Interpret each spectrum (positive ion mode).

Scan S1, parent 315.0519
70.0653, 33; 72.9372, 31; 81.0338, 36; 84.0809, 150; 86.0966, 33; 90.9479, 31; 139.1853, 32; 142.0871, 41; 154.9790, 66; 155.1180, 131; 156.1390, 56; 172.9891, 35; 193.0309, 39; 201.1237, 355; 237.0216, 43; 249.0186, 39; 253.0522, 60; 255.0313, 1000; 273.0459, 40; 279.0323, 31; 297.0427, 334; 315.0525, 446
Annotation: Neutral losses: H2O to 297.0427, C2H4O2 to 255.0313. By mass alone: 84.0809 C5H10N+. No formula scored well. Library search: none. It comes off at 2.8 min.

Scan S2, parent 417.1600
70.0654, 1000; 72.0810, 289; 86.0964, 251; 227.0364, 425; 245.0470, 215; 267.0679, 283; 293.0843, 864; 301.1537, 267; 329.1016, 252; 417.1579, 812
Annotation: By mass alone: 86.0964 C5H12N+, 72.0810 C4H10N+, 70.0654 C4H8N+. Tentative formulas, best first: C25H22FN2O3+ 0.11. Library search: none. It comes off at 3.1 min.

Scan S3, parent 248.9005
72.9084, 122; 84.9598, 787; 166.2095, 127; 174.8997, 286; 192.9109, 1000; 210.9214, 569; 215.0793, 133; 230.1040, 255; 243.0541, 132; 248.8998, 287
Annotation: Likely inorganic or metal-containing ion. It comes off at 0.9 min.

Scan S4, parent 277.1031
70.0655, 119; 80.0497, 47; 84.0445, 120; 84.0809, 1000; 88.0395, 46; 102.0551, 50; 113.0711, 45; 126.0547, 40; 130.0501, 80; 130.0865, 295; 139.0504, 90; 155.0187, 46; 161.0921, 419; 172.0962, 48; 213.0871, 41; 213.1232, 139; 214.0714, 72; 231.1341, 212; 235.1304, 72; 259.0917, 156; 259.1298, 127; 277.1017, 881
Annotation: Neutral losses: H2O to 259.0917. C10H17N2O7+; most likely C10H16N2O7 as [M+H]+. No structure assigned. A better scan would help confirm this. It comes off at 0.3 min.

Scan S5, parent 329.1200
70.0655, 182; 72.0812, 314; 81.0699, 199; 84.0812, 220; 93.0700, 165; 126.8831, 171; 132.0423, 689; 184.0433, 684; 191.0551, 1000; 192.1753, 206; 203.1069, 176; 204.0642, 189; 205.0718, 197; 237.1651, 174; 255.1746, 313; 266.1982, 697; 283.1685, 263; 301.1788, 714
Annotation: By mass alone: 93.0700 C7H9+, 84.0812 C5H10N+, 81.0699 C6H9+, 72.0812 C4H10N+, 70.0655 C4H8N+. No formula scored well. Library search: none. It comes off at 3.1 min.

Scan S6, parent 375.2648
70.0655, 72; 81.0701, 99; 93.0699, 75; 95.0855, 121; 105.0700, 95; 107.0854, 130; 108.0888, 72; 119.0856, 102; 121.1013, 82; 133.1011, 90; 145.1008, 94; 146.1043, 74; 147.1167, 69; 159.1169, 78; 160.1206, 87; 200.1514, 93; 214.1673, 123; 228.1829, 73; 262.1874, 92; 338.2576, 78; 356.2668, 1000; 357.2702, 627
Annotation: Best ion formula, uncertain: C22H35N2O3+. This ion alone may not settle the call. Much of the strong signal is not assigned to this ion. It comes off at 4.2 min.

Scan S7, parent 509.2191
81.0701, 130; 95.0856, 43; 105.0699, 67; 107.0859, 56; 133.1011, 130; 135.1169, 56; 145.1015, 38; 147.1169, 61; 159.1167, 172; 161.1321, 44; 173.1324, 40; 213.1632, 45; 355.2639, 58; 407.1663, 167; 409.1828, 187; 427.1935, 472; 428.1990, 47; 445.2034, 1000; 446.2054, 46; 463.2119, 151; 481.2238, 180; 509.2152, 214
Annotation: Neutral losses: CO to 481.2238, CH2O2 + H2O to 445.2034. By mass alone: 159.1167 C12H15+, 147.1169 C11H15+, 135.1169 C10H15+, 133.1011 C10H13+, 107.0859 C8H11+, 105.0699 C8H9+, 81.0701 C6H9+. No formula scored well. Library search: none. It comes off at 4.7 min.

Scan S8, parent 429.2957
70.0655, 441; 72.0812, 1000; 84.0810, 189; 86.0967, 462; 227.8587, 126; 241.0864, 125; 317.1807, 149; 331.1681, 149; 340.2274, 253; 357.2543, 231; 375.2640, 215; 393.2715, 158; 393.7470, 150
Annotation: Neutral losses: 3 H2O to 375.2640. Assigned ions: 86.0967 C5H12N+, 72.0812 C4H10N+. C22H41N2O6+; most likely C22H40N2O6 as [M+H]+. No structure assigned. It comes off at 2.9 min.

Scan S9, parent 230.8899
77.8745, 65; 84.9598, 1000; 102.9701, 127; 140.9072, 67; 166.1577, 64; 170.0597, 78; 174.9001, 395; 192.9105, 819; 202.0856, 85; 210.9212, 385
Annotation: Likely inorganic or metal-containing ion. It comes off at 1.5 min.

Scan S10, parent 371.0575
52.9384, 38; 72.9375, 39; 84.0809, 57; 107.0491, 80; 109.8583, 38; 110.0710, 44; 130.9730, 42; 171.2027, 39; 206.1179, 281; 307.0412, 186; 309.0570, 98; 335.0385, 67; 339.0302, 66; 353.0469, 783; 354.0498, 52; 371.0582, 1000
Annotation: Neutral losses: H2O to 353.0469, CH2O2 + H2O to 307.0412. By mass alone: 110.0710 C5H8N3+, 107.0491 C7H7O+, 84.0809 C5H10N+. Tentative formulas, best first: C14H16ClN4O4S+ 0.18. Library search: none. It comes off at 3.3 min.

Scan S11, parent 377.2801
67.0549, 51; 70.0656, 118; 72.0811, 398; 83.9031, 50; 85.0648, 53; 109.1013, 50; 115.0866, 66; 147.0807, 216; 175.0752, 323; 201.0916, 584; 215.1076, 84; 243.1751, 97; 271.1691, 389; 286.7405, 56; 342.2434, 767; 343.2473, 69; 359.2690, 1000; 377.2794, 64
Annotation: Neutral losses: H2O to 359.2690, H2O + NH3 to 342.2434. C22H37N2O3+; most likely C22H36N2O3 as [M+H]+. No structure assigned. It comes off at 3.7 min.

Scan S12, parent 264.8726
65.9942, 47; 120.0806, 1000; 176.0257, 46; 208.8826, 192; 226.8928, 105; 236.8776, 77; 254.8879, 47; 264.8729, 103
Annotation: Likely inorganic or metal-containing ion. It comes off at 1.5 min.

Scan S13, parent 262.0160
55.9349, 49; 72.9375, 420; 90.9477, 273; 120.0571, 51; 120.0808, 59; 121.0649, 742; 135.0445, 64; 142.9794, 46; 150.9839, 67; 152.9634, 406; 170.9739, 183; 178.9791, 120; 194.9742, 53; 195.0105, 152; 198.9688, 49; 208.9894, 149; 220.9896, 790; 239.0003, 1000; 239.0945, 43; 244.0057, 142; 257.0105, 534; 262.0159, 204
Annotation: Likely iron adduct ion: FeC11H12NO3+. It comes off at 2.7 min.

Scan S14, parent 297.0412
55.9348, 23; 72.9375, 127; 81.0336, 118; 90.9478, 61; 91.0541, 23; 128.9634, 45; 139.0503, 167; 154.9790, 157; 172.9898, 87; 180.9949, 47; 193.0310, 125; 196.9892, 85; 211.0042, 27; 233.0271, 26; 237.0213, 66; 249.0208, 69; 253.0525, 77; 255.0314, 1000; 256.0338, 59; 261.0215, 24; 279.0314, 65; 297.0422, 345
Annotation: Neutral losses: C2H2O to 255.0314. By mass alone: 81.0336 C5H5O+. No formula scored well. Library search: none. It comes off at 2.8 min.

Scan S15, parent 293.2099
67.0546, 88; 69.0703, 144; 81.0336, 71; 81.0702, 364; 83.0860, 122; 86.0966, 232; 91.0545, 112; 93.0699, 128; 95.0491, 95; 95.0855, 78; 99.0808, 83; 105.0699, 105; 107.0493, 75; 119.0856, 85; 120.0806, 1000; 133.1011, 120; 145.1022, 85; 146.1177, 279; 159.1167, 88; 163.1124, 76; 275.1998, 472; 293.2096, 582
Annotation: Neutral losses: H2O to 275.1998. By mass alone: 133.1011 C10H13+, 105.0699 C8H9+, 93.0699 C7H9+, 91.0545 C7H7+, 86.0966 C5H12N+, 83.0860 C6H11+, 81.0702 C6H9+, 69.0703 C5H9+. No formula scored well. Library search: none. It comes off at 3.4 min.

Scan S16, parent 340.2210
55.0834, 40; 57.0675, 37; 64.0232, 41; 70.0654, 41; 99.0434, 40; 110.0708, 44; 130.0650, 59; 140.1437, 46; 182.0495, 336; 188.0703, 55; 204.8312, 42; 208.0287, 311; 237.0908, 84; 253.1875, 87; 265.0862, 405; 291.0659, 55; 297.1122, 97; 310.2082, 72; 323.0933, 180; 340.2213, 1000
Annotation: By mass alone: 140.1437 C9H18N+, 130.0650 C9H8N+, 110.0708 C5H8N3+, 70.0654 C4H8N+. No formula scored well. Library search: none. It comes off at 3.1 min.

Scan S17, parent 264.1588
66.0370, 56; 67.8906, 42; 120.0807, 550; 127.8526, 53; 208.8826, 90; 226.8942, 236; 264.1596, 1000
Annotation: Best ion formula, uncertain: C15H22NO3+. It comes off at 1.5 min.
Ranked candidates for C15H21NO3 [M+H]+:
- 0.08 Phe-C6:0, CCCCCC(=O)NC(Cc1ccccc1)C(=O)O
- 0.04 2-(4-methylpentanoylamino)-3-phenylpropanoic acid, CC(C)CCC(=O)NC(Cc1ccccc1)C(=O)O
- 0.04 CC(C)(C)OC(=O)NC(Cc1ccccc1)C1CO1
- 0.84 other

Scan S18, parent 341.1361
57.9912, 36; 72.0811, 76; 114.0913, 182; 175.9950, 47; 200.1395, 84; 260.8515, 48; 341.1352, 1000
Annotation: By mass alone: 114.0913 C6H12NO+, 72.0811 C4H10N+. No formula scored well. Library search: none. It comes off at 0.8 min.

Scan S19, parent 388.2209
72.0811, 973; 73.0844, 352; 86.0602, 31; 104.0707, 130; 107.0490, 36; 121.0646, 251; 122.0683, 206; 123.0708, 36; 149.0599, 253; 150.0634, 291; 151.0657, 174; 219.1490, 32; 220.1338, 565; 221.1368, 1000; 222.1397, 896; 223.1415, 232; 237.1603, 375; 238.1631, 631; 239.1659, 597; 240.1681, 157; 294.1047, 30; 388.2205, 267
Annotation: By mass alone: 121.0646 C8H9O+, 104.0707 C4H10NO2+, 72.0811 C4H10N+. No formula scored well. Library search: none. It comes off at 3.5 min.

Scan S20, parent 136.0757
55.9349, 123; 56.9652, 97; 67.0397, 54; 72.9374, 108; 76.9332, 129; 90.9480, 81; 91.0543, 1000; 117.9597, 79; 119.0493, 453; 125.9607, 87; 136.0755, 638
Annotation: Neutral losses: NH3 to 119.0493, CH3NO to 91.0543. Composition C8H10NO+; not identified further. A better scan would help confirm this. It comes off at 2.0 min.

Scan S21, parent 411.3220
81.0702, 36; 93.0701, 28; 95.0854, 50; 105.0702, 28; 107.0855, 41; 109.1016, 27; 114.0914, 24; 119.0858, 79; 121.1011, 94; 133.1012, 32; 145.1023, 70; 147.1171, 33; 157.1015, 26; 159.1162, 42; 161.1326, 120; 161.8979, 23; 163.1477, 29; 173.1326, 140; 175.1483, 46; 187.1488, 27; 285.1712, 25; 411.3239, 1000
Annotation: By mass alone: 173.1326 C13H17+, 161.1326 C12H17+, 159.1162 C12H15+, 121.1011 C9H13+, 119.0858 C9H11+, 107.0855 C8H11+, 95.0854 C7H11+, 81.0702 C6H9+. Tentative formulas, best first: C23H43N2O4+ 0.51. If right, neutral C23H42N2O4, [M+H]+. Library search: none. It comes off at 4.8 min.

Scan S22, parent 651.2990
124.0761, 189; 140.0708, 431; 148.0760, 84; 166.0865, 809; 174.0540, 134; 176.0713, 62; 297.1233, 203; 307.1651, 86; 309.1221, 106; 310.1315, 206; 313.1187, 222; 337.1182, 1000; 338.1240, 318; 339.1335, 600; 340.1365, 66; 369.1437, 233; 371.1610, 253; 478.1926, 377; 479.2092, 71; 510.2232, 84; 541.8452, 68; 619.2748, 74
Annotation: Fragment formulas: 371.1610 C20H23N2O5+, 369.1437 C20H21N2O5+, 339.1335 C19H19N2O4+, 337.1182 C19H17N2O4+, 166.0865 C9H12NO2+, 140.0708 C7H10NO2+. C34H43N4O9+; most likely C34H42N4O9 as [M+H]+. No structure assigned. It comes off at 3.4 min.

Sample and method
Organism: Mus musculus
Acquired on: Q Exactive
Study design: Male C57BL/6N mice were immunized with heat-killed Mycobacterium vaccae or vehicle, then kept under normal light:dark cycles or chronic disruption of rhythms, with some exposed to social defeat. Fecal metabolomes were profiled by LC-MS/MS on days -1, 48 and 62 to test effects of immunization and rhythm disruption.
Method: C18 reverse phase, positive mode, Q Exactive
Social defeat: SD
Material: feces
Strain: C57BL/6N
Treatment: vehicle (borate-buffered saline)
Latitude and longitude as deposited: 40.10 N, 107.25 W
Setting: chronic disruption of rhythms
Time: day -1
Study: ONR Primary - Stool
